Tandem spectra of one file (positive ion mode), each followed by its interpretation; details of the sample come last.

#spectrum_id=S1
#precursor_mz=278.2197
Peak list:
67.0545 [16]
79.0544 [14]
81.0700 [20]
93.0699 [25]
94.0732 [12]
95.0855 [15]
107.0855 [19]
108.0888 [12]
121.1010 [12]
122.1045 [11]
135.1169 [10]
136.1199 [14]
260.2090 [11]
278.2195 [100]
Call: Tentatively the lipid FA 18:3;O (C18H30O3, [M+H-H2O]+). What was isolated is the M+1 isotope of that ion. Confidence 0.67. Retention time: 5.4 min.

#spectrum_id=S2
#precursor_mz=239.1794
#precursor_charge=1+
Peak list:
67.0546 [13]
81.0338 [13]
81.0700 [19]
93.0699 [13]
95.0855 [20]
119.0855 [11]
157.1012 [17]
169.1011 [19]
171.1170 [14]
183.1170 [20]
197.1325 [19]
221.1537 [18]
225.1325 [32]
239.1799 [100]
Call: The ion is C18H23+. Confidence 0.98. Retention time: 5.4 min.
Assigned peaks: 239.1799 C18H23+ precursor; 197.1325 C15H17+ (loss of C3H6); 183.1170 C14H15+ (loss of C4H8); 171.1170 C13H15+ (loss of C5H8); 169.1011 C13H13+ (loss of C5H10); 157.1012 C12H13+ (loss of C6H10); 119.0855 C9H11+; 95.0855 C7H11+; 93.0699 C7H9+; 81.0700 C6H9+; 67.0546 C5H7+

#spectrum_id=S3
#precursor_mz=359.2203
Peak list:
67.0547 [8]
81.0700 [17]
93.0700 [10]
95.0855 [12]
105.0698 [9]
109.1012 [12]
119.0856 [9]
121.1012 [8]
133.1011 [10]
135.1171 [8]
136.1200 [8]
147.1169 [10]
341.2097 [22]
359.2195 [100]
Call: Best ion formula, uncertain: C20H32NaO4+. A better scan would help confirm this. Confidence 0.78. Retention time: 5.4 min.
Structure candidates for C20H32O4 [M+Na]+, most likely first: 0.08 Prostaglandin A1, CCCCCC(O)C=CC1C=CC(=O)C1CCCCCCC(=O)O; 0.06 PGB1, CCCCCC(O)C=CC1=C(CCCCCCC(=O)O)C(=O)CC1; 0.86 none of these
Assigned peaks: 359.2195 C20H32NaO4+ precursor; 341.2097 C20H30NaO3+ (loss of H2O); 119.0856 C9H11+; 109.1012 C8H13+; 105.0698 C8H9+; 95.0855 C7H11+; 93.0700 C7H9+; 81.0700 C6H9+; 67.0547 C5H7+

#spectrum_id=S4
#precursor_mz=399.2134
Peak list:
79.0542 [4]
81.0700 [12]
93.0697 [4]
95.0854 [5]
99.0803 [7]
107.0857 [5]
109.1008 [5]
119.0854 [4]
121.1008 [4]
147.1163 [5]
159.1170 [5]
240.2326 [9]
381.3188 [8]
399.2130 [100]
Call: Ion C22H32NaO5+, likely [M+Na]+ of C22H32O5; structure open. A better scan would help confirm this. Confidence 0.84. Retention time: 5.4 min.
Assigned peaks: 399.2130 C22H32NaO5+ precursor; 119.0854 C9H11+; 109.1008 C8H13+; 107.0857 C8H11+; 99.0803 C6H11O+; 95.0854 C7H11+; 93.0697 C7H9+; 81.0700 C6H9+; 79.0542 C6H7+

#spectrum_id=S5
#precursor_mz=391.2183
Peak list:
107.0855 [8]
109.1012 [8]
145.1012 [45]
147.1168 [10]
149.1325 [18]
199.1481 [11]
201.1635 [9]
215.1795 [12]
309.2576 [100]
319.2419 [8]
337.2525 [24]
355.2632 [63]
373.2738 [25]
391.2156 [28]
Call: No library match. Formula: undetermined. Fragments with one fitting formula: 109.1012 C8H13+, 107.0855 C8H11+. Retention time: 5.4 min.

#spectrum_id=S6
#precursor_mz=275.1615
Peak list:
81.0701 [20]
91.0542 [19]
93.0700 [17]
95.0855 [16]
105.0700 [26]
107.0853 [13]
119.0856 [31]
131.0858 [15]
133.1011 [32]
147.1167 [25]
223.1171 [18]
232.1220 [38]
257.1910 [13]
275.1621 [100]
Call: Best ion formula, uncertain: C15H24NaO3+. A better scan would help confirm this. Confidence 0.76. Retention time: 5.5 min.
Assigned peaks: 275.1621 C15H24NaO3+ precursor; 119.0856 C9H11+; 107.0853 C8H11+; 105.0700 C8H9+; 95.0855 C7H11+; 93.0700 C7H9+; 91.0542 C7H7+; 81.0701 C6H9+

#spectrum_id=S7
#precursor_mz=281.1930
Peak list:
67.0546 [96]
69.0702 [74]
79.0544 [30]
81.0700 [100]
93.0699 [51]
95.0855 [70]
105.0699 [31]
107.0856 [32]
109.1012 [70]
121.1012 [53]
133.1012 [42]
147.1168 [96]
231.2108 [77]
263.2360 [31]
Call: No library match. Formula: undetermined. Fragments with one fitting formula: 109.1012 C8H13+, 107.0856 C8H11+, 105.0699 C8H9+, 95.0855 C7H11+, 93.0699 C7H9+, 81.0700 C6H9+, 79.0544 C6H7+, 69.0702 C5H9+, 67.0546 C5H7+. Retention time: 5.5 min.

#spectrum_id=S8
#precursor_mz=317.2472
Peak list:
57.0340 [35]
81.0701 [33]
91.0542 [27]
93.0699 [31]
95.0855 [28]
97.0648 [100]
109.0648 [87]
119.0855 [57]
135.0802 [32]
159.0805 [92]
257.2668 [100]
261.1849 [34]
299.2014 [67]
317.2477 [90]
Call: Ion C21H33O2+, likely [M+H]+ of C21H32O2; structure open. Confidence 0.84. Retention time: 5.6 min.
Structure candidates for C21H32O2 [M+H]+, most likely first: 0.25 20-hydroxypregn-4-en-3-one, CC(O)C1CCC2C3CCC4=CC(=O)CCC4(C)C3CCC12C; 0.14 Calusterone, CC1CC2=CC(=O)CCC2(C)C2CCC3(C)C(CCC3(C)O)C12; 0.10 CCC1(O)CCC2C3CCC4CC(=O)C=CC4(C)C3CCC21C; 0.07 Norboletone, CCC1(O)CCC2C3CCC4=CC(=O)CCC4C3CCC21CC; 0.44 none of these
Assigned peaks: 317.2477 C21H33O2+ precursor; 261.1849 C17H25O2+ (loss of C4H8); 159.0805 C11H11O+; 135.0802 C9H11O+; 119.0855 C9H11+; 109.0648 C7H9O+; 97.0648 C6H9O+; 95.0855 C7H11+; 93.0699 C7H9+; 91.0542 C7H7+; 81.0701 C6H9+; 57.0340 C3H5O+

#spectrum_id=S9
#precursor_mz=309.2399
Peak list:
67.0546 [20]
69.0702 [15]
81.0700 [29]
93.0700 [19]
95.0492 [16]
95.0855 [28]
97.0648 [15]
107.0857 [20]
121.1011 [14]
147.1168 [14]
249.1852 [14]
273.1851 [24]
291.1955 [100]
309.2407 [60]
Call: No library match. Formula: undetermined. Fragments with one fitting formula: 107.0857 C8H11+, 97.0648 C6H9O+, 95.0855 C7H11+, 95.0492 C6H7O+, 93.0700 C7H9+, 81.0700 C6H9+, 69.0702 C5H9+, 67.0546 C5H7+. Retention time: 5.6 min.

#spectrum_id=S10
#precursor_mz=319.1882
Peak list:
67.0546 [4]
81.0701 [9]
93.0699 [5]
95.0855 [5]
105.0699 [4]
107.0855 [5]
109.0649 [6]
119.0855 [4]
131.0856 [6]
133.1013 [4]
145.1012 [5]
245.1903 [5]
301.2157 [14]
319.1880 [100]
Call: Best ion formula, uncertain: C17H28NaO4+. Confidence 0.50. Retention time: 5.6 min.
Assigned peaks: 319.1880 C17H28NaO4+ precursor; 245.1903 C17H25O+ (loss of H3NaO3); 119.0855 C9H11+; 109.0649 C7H9O+; 107.0855 C8H11+; 105.0699 C8H9+; 95.0855 C7H11+; 93.0699 C7H9+; 81.0701 C6H9+; 67.0546 C5H7+

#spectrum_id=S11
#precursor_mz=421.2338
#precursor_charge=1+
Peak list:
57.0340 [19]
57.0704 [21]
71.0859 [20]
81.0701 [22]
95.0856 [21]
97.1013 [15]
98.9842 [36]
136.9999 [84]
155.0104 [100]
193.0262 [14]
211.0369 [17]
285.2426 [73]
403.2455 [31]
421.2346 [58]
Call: Tentatively the lipid LPG 14:0 (C20H41O9P, [M+H-2H2O]+). A better scan would help confirm this. Confidence 0.67. Retention time: 5.6 min.
Assigned peaks: 421.2346 C20H38O7P+ precursor; 285.2426 C17H33O3+; 211.0369 C6H12O6P+; 193.0262 C6H10O5P+; 155.0104 C3H8O5P+; 136.9999 C3H6O4P+; 98.9842 H4O4P+; 97.1013 C7H13+; 95.0856 C7H11+; 81.0701 C6H9+; 71.0859 C5H11+; 57.0704 C4H9+; 57.0340 C3H5O+

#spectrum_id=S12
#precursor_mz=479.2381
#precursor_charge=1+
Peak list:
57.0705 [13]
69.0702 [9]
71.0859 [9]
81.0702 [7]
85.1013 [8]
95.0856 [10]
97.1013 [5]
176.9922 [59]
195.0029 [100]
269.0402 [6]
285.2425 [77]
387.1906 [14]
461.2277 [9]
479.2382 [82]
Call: Tentatively the lipid LPG 14:0 (C20H41O9P, [M+Na]+). Confidence 0.57. Retention time: 5.7 min.
Assigned peaks: 479.2382 C20H41NaO9P+ precursor; 461.2277 C20H39NaO8P+ (loss of H2O); 387.1906 C17H33NaO6P+ (loss of C3H8O3); 285.2425 C17H33O3+; 269.0402 C6H15NaO8P+; 195.0029 C3H9NaO6P+; 176.9922 C3H7NaO5P+; 97.1013 C7H13+; 95.0856 C7H11+; 85.1013 C6H13+; 81.0702 C6H9+; 71.0859 C5H11+; 69.0702 C5H9+; 57.0705 C4H9+

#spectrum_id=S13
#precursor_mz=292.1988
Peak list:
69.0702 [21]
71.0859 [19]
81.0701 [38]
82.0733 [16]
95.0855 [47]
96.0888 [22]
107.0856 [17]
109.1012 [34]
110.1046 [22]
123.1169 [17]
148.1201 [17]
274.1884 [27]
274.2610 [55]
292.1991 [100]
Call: The ion is C18H27O3+. What was isolated is the M+1 isotope of that ion. Confidence 0.97. Retention time: 5.7 min.

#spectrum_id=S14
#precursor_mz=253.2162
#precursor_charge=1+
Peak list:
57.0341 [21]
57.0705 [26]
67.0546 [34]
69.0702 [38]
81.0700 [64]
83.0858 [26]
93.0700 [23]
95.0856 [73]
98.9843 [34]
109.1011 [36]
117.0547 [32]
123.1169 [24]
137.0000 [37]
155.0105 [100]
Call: The ion is C16H29O2+. Confidence 0.99. Retention time: 5.7 min.
Assigned peaks: 109.1011 C8H13+; 95.0856 C7H11+; 93.0700 C7H9+; 83.0858 C6H11+; 81.0700 C6H9+; 69.0702 C5H9+; 67.0546 C5H7+; 57.0705 C4H9+; 57.0341 C3H5O+

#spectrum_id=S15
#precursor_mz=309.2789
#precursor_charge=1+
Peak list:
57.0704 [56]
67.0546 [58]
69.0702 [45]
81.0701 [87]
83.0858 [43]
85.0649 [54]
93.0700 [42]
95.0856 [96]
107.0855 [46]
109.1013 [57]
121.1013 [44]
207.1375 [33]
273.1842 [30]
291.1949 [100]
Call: The ion is C20H37O2+. Confidence 1.00. Retention time: 5.8 min.
Assigned peaks: 109.1013 C8H13+; 107.0855 C8H11+; 95.0856 C7H11+; 93.0700 C7H9+; 85.0649 C5H9O+; 83.0858 C6H11+; 81.0701 C6H9+; 69.0702 C5H9+; 67.0546 C5H7+; 57.0704 C4H9+

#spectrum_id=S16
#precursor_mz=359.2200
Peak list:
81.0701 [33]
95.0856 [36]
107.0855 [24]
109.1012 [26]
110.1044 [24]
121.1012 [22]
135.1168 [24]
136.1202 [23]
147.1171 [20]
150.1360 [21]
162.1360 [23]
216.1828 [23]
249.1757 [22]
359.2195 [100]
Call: Best ion formula, uncertain: C20H32NaO4+. A better scan would help confirm this. Retention time: 5.8 min.

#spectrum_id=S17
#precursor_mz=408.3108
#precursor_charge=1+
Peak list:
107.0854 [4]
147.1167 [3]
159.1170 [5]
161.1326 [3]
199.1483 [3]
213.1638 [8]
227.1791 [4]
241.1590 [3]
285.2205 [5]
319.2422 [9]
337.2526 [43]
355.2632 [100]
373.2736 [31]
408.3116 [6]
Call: [M+NH4]+ of C24H38O4; a weak lead is 7alpha-hydroxy-3-oxo-5beta-cholan-24-oate, CC(CCC(=O)O)C1CCC2C3C(O)CC4CC(=O)CCC4(C)C3CCC12C or something close to it. Confidence 0.68. Retention time: 5.8 min.
Structure candidates for C24H38O4 [M+NH4]+, most likely first: 0.30 Apocholic acid, CC(CCC(=O)O)C1CCC2=C3CCC4CC(O)CCC4(C)C3CC(O)C21C; 0.12 7alpha-hydroxy-3-oxo-5beta-cholan-24-oate, CC(CCC(=O)O)C1CCC2C3C(O)CC4CC(=O)CCC4(C)C3CCC12C; 0.58 none of these
Assigned peaks: 408.3116 C24H42NO4+ precursor; 373.2736 C24H37O3+ (loss of H2O + NH3); 355.2632 C24H35O2+ (loss of 2 H2O + NH3); 337.2526 C24H33O+ (loss of H9NO3); 319.2422 C24H31+ (loss of H11NO4); 213.1638 C16H21+

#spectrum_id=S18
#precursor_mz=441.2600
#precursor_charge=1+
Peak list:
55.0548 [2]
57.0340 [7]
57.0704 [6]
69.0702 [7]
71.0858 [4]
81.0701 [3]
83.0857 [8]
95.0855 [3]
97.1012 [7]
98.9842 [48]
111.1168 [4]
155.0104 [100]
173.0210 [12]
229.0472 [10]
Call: Tentatively the lipid LPG O-14:1 (C20H41O8P, [M+H]+). Confidence 0.64. Retention time: 5.8 min.
Assigned peaks: 229.0472 C6H14O7P+; 173.0210 C3H10O6P+; 155.0104 C3H8O5P+; 98.9842 H4O4P+; 97.1012 C7H13+; 83.0857 C6H11+; 71.0858 C5H11+; 69.0702 C5H9+; 57.0704 C4H9+; 57.0340 C3H5O+

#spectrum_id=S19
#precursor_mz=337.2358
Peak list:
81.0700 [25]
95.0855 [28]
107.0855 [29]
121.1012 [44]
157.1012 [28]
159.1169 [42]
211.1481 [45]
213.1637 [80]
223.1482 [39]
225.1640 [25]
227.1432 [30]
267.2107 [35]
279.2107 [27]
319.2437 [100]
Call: Best ion formula, uncertain: C20H33O4+. Confidence 0.71. Retention time: 5.8 min.
Assigned peaks: 225.1640 C17H21+; 223.1482 C17H19+; 157.1012 C12H13+; 107.0855 C8H11+; 95.0855 C7H11+; 81.0700 C6H9+

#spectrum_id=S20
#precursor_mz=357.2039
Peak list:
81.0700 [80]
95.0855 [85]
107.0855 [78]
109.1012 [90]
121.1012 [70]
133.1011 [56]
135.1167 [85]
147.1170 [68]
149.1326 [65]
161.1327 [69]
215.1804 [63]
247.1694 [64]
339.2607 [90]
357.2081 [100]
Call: Ion C20H30NaO4+, likely [M+Na]+ of C20H30O4; structure open. Confidence 0.78. Retention time: 5.8 min.
Assigned peaks: 247.1694 C16H23O2+; 215.1804 C16H23+; 161.1327 C12H17+; 109.1012 C8H13+; 107.0855 C8H11+; 95.0855 C7H11+; 81.0700 C6H9+

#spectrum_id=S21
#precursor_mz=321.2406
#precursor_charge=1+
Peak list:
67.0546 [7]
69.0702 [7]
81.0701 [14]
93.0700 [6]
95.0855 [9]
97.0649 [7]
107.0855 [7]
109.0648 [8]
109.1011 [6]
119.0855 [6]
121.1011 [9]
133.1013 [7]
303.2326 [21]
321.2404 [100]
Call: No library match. Formula: undetermined. Fragments with one fitting formula: 119.0855 C9H11+, 109.1011 C8H13+, 109.0648 C7H9O+, 107.0855 C8H11+, 97.0649 C6H9O+, 95.0855 C7H11+, 93.0700 C7H9+, 81.0701 C6H9+, 69.0702 C5H9+, 67.0546 C5H7+. Retention time: 5.9 min.

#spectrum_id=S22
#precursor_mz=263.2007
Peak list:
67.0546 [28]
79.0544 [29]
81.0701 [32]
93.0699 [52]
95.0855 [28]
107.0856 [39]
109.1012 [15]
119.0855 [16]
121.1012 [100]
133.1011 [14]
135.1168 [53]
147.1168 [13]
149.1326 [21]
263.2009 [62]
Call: Tentatively the lipid FA 17:3;O (C17H28O3, [M+H-H2O]+). Confidence 0.57. Retention time: 6.0 min.
Assigned peaks: 263.2009 C17H27O2+ precursor; 119.0855 C9H11+; 109.1012 C8H13+; 107.0856 C8H11+; 95.0855 C7H11+; 93.0699 C7H9+; 81.0701 C6H9+; 79.0544 C6H7+; 67.0546 C5H7+

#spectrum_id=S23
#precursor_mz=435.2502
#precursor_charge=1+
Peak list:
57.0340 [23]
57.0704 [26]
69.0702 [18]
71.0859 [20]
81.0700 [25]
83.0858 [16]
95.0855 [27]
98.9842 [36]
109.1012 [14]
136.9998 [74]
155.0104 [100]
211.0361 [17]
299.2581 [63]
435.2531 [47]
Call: Tentatively the lipid LPG 15:0 (C21H43O9P, [M+H-2H2O]+). Confidence 0.64. Retention time: 6.0 min.
Assigned peaks: 435.2531 C21H40O7P+ precursor; 299.2581 C18H35O3+; 211.0361 C6H12O6P+; 155.0104 C3H8O5P+; 136.9998 C3H6O4P+; 109.1012 C8H13+; 98.9842 H4O4P+; 95.0855 C7H11+; 83.0858 C6H11+; 81.0700 C6H9+; 71.0859 C5H11+; 69.0702 C5H9+; 57.0704 C4H9+; 57.0340 C3H5O+

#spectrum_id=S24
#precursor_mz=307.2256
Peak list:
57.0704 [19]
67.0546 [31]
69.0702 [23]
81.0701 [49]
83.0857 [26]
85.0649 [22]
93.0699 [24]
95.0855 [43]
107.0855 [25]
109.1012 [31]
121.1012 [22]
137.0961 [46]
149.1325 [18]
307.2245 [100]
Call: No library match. Formula: undetermined. Fragments with one fitting formula: 137.0961 C9H13O+, 109.1012 C8H13+, 107.0855 C8H11+, 95.0855 C7H11+, 93.0699 C7H9+, 85.0649 C5H9O+, 83.0857 C6H11+, 81.0701 C6H9+, 69.0702 C5H9+, 67.0546 C5H7+. Retention time: 6.0 min.

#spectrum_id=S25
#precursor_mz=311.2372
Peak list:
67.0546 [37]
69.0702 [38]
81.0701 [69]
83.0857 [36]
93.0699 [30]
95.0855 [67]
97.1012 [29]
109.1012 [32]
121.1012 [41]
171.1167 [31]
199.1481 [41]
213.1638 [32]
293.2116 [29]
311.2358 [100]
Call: Best ion formula, uncertain: C22H31O+. Confidence 0.75. Retention time: 6.0 min.
Assigned peaks: 311.2358 C22H31O+ precursor; 213.1638 C16H21+ (loss of C6H10O); 199.1481 C15H19+; 171.1167 C13H15+; 109.1012 C8H13+; 97.1012 C7H13+; 95.0855 C7H11+; 93.0699 C7H9+; 83.0857 C6H11+; 81.0701 C6H9+; 69.0702 C5H9+; 67.0546 C5H7+

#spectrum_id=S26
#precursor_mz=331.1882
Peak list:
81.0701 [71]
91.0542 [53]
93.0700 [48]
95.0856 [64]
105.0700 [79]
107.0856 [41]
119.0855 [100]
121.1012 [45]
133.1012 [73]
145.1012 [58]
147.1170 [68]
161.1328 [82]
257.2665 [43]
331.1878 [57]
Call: Best ion formula, uncertain: C18H28NaO4+. A better scan would help confirm this. Confidence 0.74. Retention time: 6.0 min.
Structure candidates for C18H28O4 [M+Na]+, most likely first: 0.14 5-O-Methylembelin, CCCCCCCCCCCC1=C(O)C(=O)C=C(OC)C1=O; 0.86 none of these
Assigned peaks: 331.1878 C18H28NaO4+ precursor; 161.1328 C12H17+; 119.0855 C9H11+; 107.0856 C8H11+; 105.0700 C8H9+; 95.0856 C7H11+; 93.0700 C7H9+; 91.0542 C7H7+; 81.0701 C6H9+

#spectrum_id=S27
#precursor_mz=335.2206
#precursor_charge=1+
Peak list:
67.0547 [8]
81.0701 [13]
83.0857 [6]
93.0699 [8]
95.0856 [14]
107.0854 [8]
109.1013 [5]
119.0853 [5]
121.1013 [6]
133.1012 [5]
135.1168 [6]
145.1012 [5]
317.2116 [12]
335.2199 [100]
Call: Ion C18H32NaO4+, likely [M+Na]+ of C18H32O4; structure open. Confidence 0.72. Retention time: 6.0 min.
Assigned peaks: 335.2199 C18H32NaO4+ precursor; 119.0853 C9H11+; 109.1013 C8H13+; 107.0854 C8H11+; 95.0856 C7H11+; 93.0699 C7H9+; 83.0857 C6H11+; 81.0701 C6H9+; 67.0547 C5H7+

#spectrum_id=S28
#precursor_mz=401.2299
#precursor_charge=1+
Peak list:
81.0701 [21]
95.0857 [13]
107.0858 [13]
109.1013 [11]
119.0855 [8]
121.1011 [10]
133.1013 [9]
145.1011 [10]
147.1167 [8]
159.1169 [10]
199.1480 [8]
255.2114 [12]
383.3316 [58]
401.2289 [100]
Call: Best ion formula, uncertain: C22H34NaO5+. Another ion of the same compound would help confirm this. Confidence 0.89. Retention time: 6.1 min.
Assigned peaks: 401.2289 C22H34NaO5+ precursor; 255.2114 C19H27+; 199.1480 C15H19+; 119.0855 C9H11+; 109.1013 C8H13+; 107.0858 C8H11+; 95.0857 C7H11+; 81.0701 C6H9+

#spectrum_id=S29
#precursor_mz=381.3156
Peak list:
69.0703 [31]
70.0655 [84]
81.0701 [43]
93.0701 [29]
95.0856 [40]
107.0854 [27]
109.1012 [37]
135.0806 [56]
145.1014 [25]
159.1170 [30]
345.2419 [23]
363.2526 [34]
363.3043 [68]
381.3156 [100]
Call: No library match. Formula: undetermined. Mass differences fit H2O to 363.3043. Fragments with one fitting formula: 135.0806 C9H11O+, 109.1012 C8H13+, 107.0854 C8H11+, 95.0856 C7H11+, 93.0701 C7H9+, 81.0701 C6H9+, 70.0655 C4H8N+, 69.0703 C5H9+. Retention time: 6.1 min.

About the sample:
Source given for the study: environmental samples
Instrument: Q Exactive
Method: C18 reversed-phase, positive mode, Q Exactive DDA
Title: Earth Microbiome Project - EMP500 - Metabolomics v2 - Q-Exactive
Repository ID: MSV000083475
